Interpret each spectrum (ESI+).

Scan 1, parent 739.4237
STRONG [over 25%]: 71.0490 [C4H7O+],85.0282 [C4H5O2+],129.0542 [C6H9O3+],253.1943 [C19H25+]
WEAK [up to 25%]: 57.0336 [C3H5O+],83.0489 [C5H7O+],85.0645 [C5H9O+],95.0488 [C6H7O+],109.1009 [C8H13+],111.0438 [C6H7O2+],113.0593 [C6H9O2+],121.1008 [C9H13+],127.0386 [C6H7O3+],133.1008 [C10H13+],147.0647 [C6H11O4+],147.1163 [C11H15+],157.1007 [C12H13+],159.1163 [C12H15+],254.1980,271.2048 [C19H27O+],579.3144 [C31H47O10+],721.4128 [C39H61O12+]
Annotation: [M+H]+ of C39H62O13; a weak lead is CC1OC(OC2C(OC3CCC4(C)C(=CCC5C4CCC4(C)C5CC5OC6(CCC(CO)CO6)C(C)C54)C3)OC(CO)C(O)C2O)C(O)C(O)C1O or something close to it. Confidence 0.52. RT = 4.7 min

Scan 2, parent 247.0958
STRONG [over 25%]: 151.0385 [C8H7O3+],179.0333 [C9H7O4+],197.0439,205.0854 [C12H13O3+],247.0957 [precursor]
WEAK [up to 25%]: 83.0125 [C4H3O2+],95.0489 [C6H7O+],109.0281 [C6H5O2+],121.0645 [C8H9O+],123.0437 [C7H7O2+],135.0801 [C9H11O+],149.0593 [C9H9O2+],159.0800 [C11H11O+],163.0749 [C10H11O2+],173.0593 [C11H9O2+],173.0956 [C12H13O+],177.0905 [C11H13O2+],181.0490 [C9H9O4+],191.0698 [C11H11O3+],201.0905 [C13H13O2+],219.1009 [C13H15O3+],229.0853 [C14H13O3+]
Annotation: Composition C14H15O4+; not identified further. This scan alone may not settle the call. Confidence 0.96. RT = 4.7 min.
Candidates, with the chance of each: 12% COc1cc(-c2c(C)cccc2O)oc(=O)c1C as [M+H]+ (in silico); 7% Infectopyrone, COc1cc(C(C)=CC(C)=CC(=O)O)oc(=O)c1C as [M+H-H2O]+; 81% something else

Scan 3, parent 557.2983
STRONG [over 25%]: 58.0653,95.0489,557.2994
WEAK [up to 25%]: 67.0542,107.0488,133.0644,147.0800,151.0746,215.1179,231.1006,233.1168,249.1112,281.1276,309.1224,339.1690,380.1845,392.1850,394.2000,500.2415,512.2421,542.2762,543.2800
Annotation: Small ions: 107.0488 C7H7O+, 95.0489 C6H7O+, 67.0542 C5H7+, 58.0653 C3H8N+. No formula scored well. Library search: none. RT = 4.5 min

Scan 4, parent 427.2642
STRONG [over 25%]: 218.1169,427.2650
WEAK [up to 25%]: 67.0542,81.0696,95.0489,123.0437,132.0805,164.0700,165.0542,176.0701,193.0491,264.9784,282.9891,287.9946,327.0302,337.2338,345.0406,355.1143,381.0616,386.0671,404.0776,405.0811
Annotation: Ion formula probably C21H40NaO7+. Another ion of the same compound would help confirm this. RT = 4.5 min

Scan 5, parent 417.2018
STRONG [over 25%]: 95.0489 [C6H7O+],238.1067 [C12H16NO4+]
WEAK [up to 25%]: 67.0542 [C5H7+],84.0442,96.0522,134.0960,153.0542 [C8H9O3+],167.0699,168.0648 [C8H10NO3+],168.0778 [C9H12O3+•],180.0650 [C9H10NO3+],181.0727,183.0885 [C9H13NO3+•],196.0964,207.0883,208.0960,239.1101,304.1534
Annotation: C22H29N2O6+; most likely C22H28N2O6 as [M+H]+. No structure assigned. Confidence 0.79. RT = 4.7 min

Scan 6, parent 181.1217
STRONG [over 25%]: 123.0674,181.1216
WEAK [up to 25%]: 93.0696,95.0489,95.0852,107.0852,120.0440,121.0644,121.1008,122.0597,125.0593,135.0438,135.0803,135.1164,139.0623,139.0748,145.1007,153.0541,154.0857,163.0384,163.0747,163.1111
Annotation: Composition C11H17O2+; not identified further. RT = 4.6 min

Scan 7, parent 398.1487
STRONG [over 25%]: 91.0540 [C7H7+ benzyl/tropylium],132.0804 [C9H10N+],146.0596 [C9H8NO+],292.1072 [C17H14N3O2+ (*C1c2nc3ccccc3c(=O)n2-c2ccccc2C(=O)N1C)],323.1168 [C22H15N2O+],380.1382 [C24H18N3O2+],398.1485 [precursor]
WEAK [up to 25%]: 95.0489 [C6H7O+],105.0332 [C7H5O+ benzoyl],107.0489 [C7H7O+ (*C(O)c1ccccc1)],120.0441 [C7H6NO+],133.0840,161.0705 [C9H9N2O+],233.0702 [C15H9N2O+],235.0860,249.0650 [C15H9N2O2+],251.0808 [C15H11N2O2+],261.0652 [C16H9N2O2+],293.1104,324.1201,339.1113 [C22H15N2O2+],381.1404
Annotation: Likely benzomalvin E, CN1C(=O)c2ccccc2-n2c(nc3ccccc3c2=O)C1C(O)c1ccccc1 (C24H19N3O3, [M+H]+). Class: Pyrimidodiazepines. Confidence 0.72. RT = 4.6 min.
Candidates for C24H19N3O3 [M+H]+, with the chance of each: 72% benzomalvin E, CN1C(=O)c2ccccc2-n2c(nc3ccccc3c2=O)C1C(O)c1ccccc1; 28% something else

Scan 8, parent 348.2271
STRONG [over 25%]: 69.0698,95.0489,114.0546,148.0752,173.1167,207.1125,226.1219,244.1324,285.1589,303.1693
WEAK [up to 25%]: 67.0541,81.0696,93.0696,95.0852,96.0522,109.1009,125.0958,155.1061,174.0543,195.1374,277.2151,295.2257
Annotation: Losses from the precursor: C2H7N to 303.1693. Candidate ion formulas, none certain: C19H30N3O3+, score 0.65. The first would be C19H29N3O3 as [M+H]+. If C19H30N3O3+: peaks explained: 303.1693 C17H23N2O3+, 285.1589 C17H21N2O2+, 277.2151 C18H29O2+, 244.1324 C15H18NO2+, 207.1125 C11H15N2O2+, 195.1374 C12H19O2+, 174.0543 C10H8NO2+, 173.1167 C9H17O3+, 155.1061 C9H15O2+, 148.0752 C9H10NO+, 125.0958 C8H13O+, 114.0546 C5H8NO2+, 109.1009 C8H13+, 95.0852 C7H11+, 95.0489 C6H7O+, 93.0696 C7H9+, 81.0696 C6H9+, 69.0698 C5H9+, 67.0541 C5H7+. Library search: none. RT = 4.6 min

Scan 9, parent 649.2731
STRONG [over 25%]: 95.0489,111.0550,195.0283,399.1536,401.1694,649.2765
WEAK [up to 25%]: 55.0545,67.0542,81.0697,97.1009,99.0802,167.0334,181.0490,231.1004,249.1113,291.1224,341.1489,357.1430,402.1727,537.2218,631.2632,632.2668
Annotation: Losses from the precursor: H2O to 631.2632. Candidate ion formulas, none certain: C33H40F3N2O8+, score 0.54; C35H41N2O10+, score 0.37. The first would be C33H39F3N2O8 as [M+H]+. If C33H40F3N2O8+: fragments: 631.2632 C33H38F3N2O7+, 357.1430 C19H21N2O5+, 249.1113 C14H17O4+, 231.1004 C14H15O3+, 195.0283 C9H7O5+, 181.0490 C9H9O4+, 167.0334 C8H7O4+, 111.0550 C5H7N2O+, 99.0802 C6H11O+, 97.1009 C7H13+, 95.0489 C6H7O+, 81.0697 C6H9+, 67.0542 C5H7+, 55.0545 C4H7+. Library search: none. RT = 4.6 min

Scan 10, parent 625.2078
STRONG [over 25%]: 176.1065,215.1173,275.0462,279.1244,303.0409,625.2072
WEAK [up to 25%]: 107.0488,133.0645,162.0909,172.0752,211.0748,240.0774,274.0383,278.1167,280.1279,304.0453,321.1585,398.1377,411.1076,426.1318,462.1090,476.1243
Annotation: Small ions: 107.0488 C7H7O+. No formula scored well. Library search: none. RT = 4.5 min

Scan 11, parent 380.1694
STRONG [over 25%]: 67.0542 [C5H7+],95.0489 [C6H7O+],240.1224 [C12H18NO4+],268.1172 [C13H18NO5+]
WEAK [up to 25%]: 65.0385,69.0698,91.0540 [C7H7+],95.0853,96.0522,111.0802,114.0547 [C5H8NO2+],132.0805 [C9H10N+],140.0700,194.1173 [C11H16NO2+],196.0964 [C10H14NO3+],222.1122,241.1255,269.1205,286.1269 [C13H20NO6+],287.0881,323.1167
Annotation: C19H26NO7+; most likely C19H25NO7 as [M+H]+. No structure assigned. Confidence 0.85. RT = 4.6 min

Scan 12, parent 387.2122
STRONG [over 25%]: 95.0489 [C6H7O+],247.1663 [C14H24NaO2+],387.2139 [precursor]
WEAK [up to 25%]: 67.0542 [C5H7+],81.0697 [C6H9+],93.0697,95.0854 [C7H11+],96.0523,109.0647,137.0595 [C8H9O2+],151.0387,163.0366 [C7H8NaO3+],171.0801,181.0494 [C9H9O4+],233.1166,241.0833,248.1698,249.1113 [C14H17O4+],267.0987,313.1049,355.1141,369.1322
Annotation: Ion formula probably C21H32NaO5+. This scan alone may not settle the call. Confidence 0.85. RT = 4.5 min

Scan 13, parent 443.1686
STRONG [over 25%]: 67.0542 [C5H7+],95.0489 [C6H7O+],407.2566
WEAK [up to 25%]: 95.0852,96.0522,109.0645 [C7H9O+],121.0645 [C8H9O+],123.0801 [C8H11O+],179.1061 [C11H15O2+],187.1112 [C13H15O+],249.1115 [C14H17O4+],283.1685 [C19H23O2+],285.1839,311.1996 [C21H27O2+],339.1942,347.1116 [C18H19O7+],389.2458,393.1167,408.2599,425.1596,425.2671,443.1698 [precursor]
Annotation: C24H27O8+; most likely C24H26O8 as [M+H]+. No structure assigned. Confidence 0.82. RT = 4.6 min

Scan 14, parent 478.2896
STRONG [over 25%]: 98.0961 [C6H12N+],314.2427 [C16H32N3O3+]
WEAK [up to 25%]: 67.0542,95.0489 [C6H7O+],99.0994,165.0542 [C9H9O3+],171.1486,189.1592,211.1798 [C12H23N2O+],239.1747 [C13H23N2O2+],290.1379,296.2324,315.2458,478.2907 [precursor]
Annotation: C25H40N3O6+; most likely C25H39N3O6 as [M+H]+. No structure assigned. Confidence 0.82. RT = 4.7 min

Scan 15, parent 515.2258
STRONG [over 25%]: 95.0489 [C6H7O+],151.0723
WEAK [up to 25%]: 67.0542 [C5H7+],72.0806,81.0697 [C6H9+],95.0852 [C7H11+],96.0522,120.0804,121.0838,123.0800 [C8H11O+],165.0542 [C9H9O3+],191.0697 [C11H11O3+],203.0697 [C12H11O3+],207.1007 [C12H15O3+],220.1521,231.1008 [C14H15O3+],233.1166 [C14H17O3+],249.1116 [C14H17O4+],251.1271 [C14H19O4+],347.1840 [C20H27O5+],479.2084,497.2175 [C28H33O8+]
Annotation: C28H35O9+; most likely C28H34O9 as [M+H]+. No structure assigned. Confidence 0.73. RT = 4.6 min

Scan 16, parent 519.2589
STRONG [over 25%]: 58.0653 [C3H8N+],95.0489 [C6H7O+],123.0676 [C7H9NO+•],154.0858 [C8H12NO2+],182.0807 [C9H12NO3+],519.2602 [precursor]
WEAK [up to 25%]: 67.0542 [C5H7+],109.0645 [C7H9O+],122.0597 [C7H8NO+],137.0957 [C9H13O+],139.0624,139.0749 [C8H11O2+],147.0800 [C10H11O+],165.0905 [C10H13O2+],175.0743 [C11H11O2+],183.0874 [C7H11N4O2+],249.1114 [C14H17O4+],342.1433 [C18H20N3O4+],354.1435 [C19H20N3O4+],356.1592 [C19H22N3O4+],462.2008 [C26H28N3O5+],474.2011 [C27H28N3O5+]
Annotation: Ion formula probably C29H35N4O5+. Confidence 0.77. RT = 4.5 min

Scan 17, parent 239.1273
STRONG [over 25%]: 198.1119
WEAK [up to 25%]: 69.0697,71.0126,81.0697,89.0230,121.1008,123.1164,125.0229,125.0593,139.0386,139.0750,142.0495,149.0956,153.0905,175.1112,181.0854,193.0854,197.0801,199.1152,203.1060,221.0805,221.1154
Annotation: C13H19O4+; most likely C13H18O4 as [M+H]+. No structure assigned. Much of the strong signal is not assigned to this ion. RT = 4.6 min

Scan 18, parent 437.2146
STRONG [over 25%]: 437.2141 [precursor]
WEAK [up to 25%]: 67.0542 [C5H7+],74.0963 [C4H12N+],95.0489 [C6H7O+],96.0523,165.0154 [C6H6NaO4+],211.0837 [C11H12N2NaO+],239.1421 [C17H19O+],249.1108,253.1217 [C17H17O2+],277.0935,294.1115 [C18H16NO3+],295.1043 [C15H16N2NaO3+],296.1074,311.1629 [C20H23O3+],313.1036,380.1564 [C19H23N3NaO4+],401.1933,402.1968,405.1042,409.2197 [C21H30N4NaO3+],419.2047 [C22H28N4NaO3+]
Annotation: Ion formula probably C22H30N4NaO4+. Confidence 0.60. RT = 4.6 min

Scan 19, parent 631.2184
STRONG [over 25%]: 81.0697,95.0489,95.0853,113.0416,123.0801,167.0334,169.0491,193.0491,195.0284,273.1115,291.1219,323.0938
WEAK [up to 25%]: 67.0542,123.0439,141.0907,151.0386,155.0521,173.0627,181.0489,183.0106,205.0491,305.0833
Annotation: Small ions: 141.0907 C8H13O2+, 123.0801 C8H11O+, 123.0439 C7H7O2+, 95.0853 C7H11+, 95.0489 C6H7O+, 81.0697 C6H9+, 67.0542 C5H7+. No formula scored well. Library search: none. RT = 4.5 min

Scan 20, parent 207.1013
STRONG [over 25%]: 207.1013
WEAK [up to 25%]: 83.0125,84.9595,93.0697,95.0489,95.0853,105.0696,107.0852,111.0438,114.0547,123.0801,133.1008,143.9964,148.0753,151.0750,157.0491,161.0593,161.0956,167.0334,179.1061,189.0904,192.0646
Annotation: Losses from the precursor: H2O to 189.0904, CO to 179.1061, CH2O2 to 161.0956, C2H2O3 to 133.1008. Small ions: 133.1008 C10H13+, 123.0801 C8H11O+, 111.0438 C6H7O2+, 107.0852 C8H11+, 105.0696 C8H9+, 95.0853 C7H11+, 95.0489 C6H7O+, 93.0697 C7H9+, 83.0125 C4H3O2+. No formula scored well. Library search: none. RT = 4.7 min

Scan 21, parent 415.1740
STRONG [over 25%]: 58.0652,67.0542 [C5H7+],95.0489 [C6H7O+],151.0385 [C8H7O3+],231.1008 [C14H15O3+],312.1695
WEAK [up to 25%]: 83.0125 [C4H3O2+],96.0522,163.0747 [C10H11O2+],171.1486,175.0749 [C11H11O2+],189.1029,199.1436,217.0980,219.0645 [C12H11O4+],231.0663,253.1942 [C19H25+],254.1976,256.1801,287.0907 [C16H15O5+],302.1491,330.1797
Annotation: Ion formula probably C23H27O7+. Confidence 0.84. RT = 4.6 min.
Candidates for C23H28O8 [M+H-H2O]+, with the chance of each: 20% Melledonal, Cc1cc(O)cc(O)c1C(=O)OC1CC2(C)C3C(O)C(C)(C)CC3(O)C=C(C=O)C12O; 80% something else

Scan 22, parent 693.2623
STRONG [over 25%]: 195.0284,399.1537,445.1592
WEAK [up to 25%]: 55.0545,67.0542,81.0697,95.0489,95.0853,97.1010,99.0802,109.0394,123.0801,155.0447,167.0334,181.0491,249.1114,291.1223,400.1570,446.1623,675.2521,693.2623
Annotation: Small ions: 155.0447 C6H7N2O3+, 109.0394 C5H5N2O+, 95.0489 C6H7O+, 81.0697 C6H9+, 67.0542 C5H7+. Candidate ion formulas, none certain: C36H41N2O12+, score 0.18. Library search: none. RT = 4.7 min

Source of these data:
Species named by the depositors: Alternaria
Acquired on: Q Exactive
Preparation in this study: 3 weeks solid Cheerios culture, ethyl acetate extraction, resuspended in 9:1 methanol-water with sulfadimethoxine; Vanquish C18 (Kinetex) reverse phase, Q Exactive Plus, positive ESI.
Material: fungal culture extract
Time: 3 weeks
Extract: ethyl acetate
Method: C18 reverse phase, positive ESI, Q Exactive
Dataset: Chemical and Genetic Fungal Diversity
Tags: LCMS, ALTERNARIA
